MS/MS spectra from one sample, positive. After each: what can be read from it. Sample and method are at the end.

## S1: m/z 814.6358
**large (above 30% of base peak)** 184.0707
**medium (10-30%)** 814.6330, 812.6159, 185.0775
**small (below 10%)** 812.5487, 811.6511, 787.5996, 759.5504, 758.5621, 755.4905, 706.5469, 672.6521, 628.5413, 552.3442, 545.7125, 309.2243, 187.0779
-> Composition C46H89NO8P+; not identified further. A better scan would help confirm this. Retention 10.6 min.

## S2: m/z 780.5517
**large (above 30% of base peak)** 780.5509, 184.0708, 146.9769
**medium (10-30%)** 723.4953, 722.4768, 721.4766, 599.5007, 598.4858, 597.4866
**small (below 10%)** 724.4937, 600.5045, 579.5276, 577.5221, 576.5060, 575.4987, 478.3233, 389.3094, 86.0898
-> Best ion formula, uncertain: C42H80NNaO8P+. Class: Glycerophospholipids. Retention 10.6 min.
Assigned peaks: 577.5221 = C37H69O4+; 721.4766 = C39H71NaO8P+ loss of C3H9N; 722.4768 = C38H70NNaO8P+ loss of C4H10; 723.4953 = C39H73NaO8P+ loss of C3H7N; 724.4937 = C38H72NNaO8P+ loss of C4H8; 780.5509 = C42H80NNaO8P+ precursor

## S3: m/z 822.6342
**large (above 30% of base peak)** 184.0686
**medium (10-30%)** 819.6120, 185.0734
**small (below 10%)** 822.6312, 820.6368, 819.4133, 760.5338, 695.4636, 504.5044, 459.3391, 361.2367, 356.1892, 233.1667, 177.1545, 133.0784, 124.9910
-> Best ion formula, uncertain: C48H89NO7P+. Some main peaks are unassigned, so the spectrum may be mixed. Retention 10.6 min.

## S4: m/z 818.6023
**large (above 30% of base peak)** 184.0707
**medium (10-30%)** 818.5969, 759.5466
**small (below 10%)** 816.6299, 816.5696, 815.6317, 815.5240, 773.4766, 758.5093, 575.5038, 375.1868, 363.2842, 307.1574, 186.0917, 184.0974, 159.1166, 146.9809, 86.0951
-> Best ion formula, uncertain: C48H85NO7P+. Retention 10.7 min.

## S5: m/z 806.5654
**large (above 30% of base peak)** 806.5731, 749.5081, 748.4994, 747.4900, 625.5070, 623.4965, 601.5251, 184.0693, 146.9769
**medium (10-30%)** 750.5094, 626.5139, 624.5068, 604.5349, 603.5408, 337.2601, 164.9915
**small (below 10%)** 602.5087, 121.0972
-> Composition C46H81NO8P+; not identified further. Class: Glycerophospholipids. Retention 10.7 min.
Assigned peaks: 747.4900 = C43H72O8P+ loss of C3H9N; 749.5081 = C43H74O8P+ loss of C3H7N; 806.5731 = C46H81NO8P+ precursor

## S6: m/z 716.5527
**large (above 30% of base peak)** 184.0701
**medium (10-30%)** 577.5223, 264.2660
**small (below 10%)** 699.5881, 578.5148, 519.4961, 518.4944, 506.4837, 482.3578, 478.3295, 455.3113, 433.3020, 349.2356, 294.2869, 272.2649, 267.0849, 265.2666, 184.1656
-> Best ion formula, uncertain: C40H79NO7P+. A better scan would help confirm this. Retention 10.7 min.

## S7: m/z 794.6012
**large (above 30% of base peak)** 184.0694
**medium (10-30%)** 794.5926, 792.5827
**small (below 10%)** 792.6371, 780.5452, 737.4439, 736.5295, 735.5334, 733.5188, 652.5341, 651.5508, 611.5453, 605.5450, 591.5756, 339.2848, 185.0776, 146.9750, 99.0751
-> Best ion formula, uncertain: C46H85NO7P+. Retention 10.8 min.

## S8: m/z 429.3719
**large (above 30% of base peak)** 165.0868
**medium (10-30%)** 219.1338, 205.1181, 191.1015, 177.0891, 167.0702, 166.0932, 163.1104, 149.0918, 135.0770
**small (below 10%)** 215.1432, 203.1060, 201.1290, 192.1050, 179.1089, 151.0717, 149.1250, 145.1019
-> Composition C29H49O2+; not identified further. Some main peaks are unassigned, so the spectrum may be mixed. Retention 11.0 min.

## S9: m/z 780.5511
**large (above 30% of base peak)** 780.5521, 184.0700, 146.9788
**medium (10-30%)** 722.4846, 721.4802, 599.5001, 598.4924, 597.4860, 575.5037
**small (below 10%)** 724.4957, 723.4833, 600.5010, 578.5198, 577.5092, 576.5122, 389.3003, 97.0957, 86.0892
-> Best ion formula, uncertain: C42H80NNaO8P+. Class: Glycerophospholipids. Retention 11.1 min.
Assigned peaks: 721.4802 = C39H71NaO8P+ loss of C3H9N; 780.5521 = C42H80NNaO8P+ precursor

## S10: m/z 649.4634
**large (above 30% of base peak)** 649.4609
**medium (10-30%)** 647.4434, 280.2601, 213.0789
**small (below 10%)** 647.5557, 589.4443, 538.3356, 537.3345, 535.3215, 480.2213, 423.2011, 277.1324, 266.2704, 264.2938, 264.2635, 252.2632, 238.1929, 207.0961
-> Best ion formula, uncertain: C38H65O8+. A better scan would help confirm this. Retention 11.2 min.

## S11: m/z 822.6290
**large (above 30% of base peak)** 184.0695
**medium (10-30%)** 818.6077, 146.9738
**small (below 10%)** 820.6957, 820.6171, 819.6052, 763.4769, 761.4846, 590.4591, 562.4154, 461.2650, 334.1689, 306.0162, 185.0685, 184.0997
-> Composition C48H89NO7P+; not identified further. A better scan would help confirm this. Retention 11.2 min.

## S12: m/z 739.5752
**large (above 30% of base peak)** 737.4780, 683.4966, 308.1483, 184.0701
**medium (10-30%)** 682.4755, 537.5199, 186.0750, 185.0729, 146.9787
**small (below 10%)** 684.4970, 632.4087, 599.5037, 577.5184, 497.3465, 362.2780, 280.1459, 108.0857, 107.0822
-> Best ion formula, uncertain: C42H80N2O6P+. A better scan would help confirm this. Retention 11.3 min.

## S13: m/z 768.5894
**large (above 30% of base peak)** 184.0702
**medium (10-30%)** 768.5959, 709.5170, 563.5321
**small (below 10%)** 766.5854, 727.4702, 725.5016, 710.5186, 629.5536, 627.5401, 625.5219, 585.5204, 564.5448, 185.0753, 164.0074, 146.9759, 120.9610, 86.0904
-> Best ion formula, uncertain: C44H83NO7P+. A better scan would help confirm this. Retention 11.4 min.

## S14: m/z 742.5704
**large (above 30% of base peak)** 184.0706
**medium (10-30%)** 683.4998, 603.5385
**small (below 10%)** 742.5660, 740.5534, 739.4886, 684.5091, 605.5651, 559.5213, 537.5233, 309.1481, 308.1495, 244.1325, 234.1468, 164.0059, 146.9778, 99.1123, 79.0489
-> Best ion formula, uncertain: C42H81NO7P+. Retention 11.4 min.

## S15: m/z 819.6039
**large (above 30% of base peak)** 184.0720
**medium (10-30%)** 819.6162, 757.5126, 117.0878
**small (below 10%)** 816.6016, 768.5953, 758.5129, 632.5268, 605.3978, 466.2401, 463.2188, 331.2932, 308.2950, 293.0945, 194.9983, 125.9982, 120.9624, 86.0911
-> Tentatively the lipid PC O-40:7 (C48H84NO7P, [M+H]+). What was isolated is the M+1 isotope of that ion. Retention 11.4 min.

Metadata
Organism or sample type: Homo sapiens
MS platform: maXis
Clinical group: cystic fibrosis
Material: sputum
Extract: ethyl acetate and methanol
Method: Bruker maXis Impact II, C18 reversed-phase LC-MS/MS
Dataset: Longitudinal CF Sputum Samples
Tags: Cystic Fibrosis
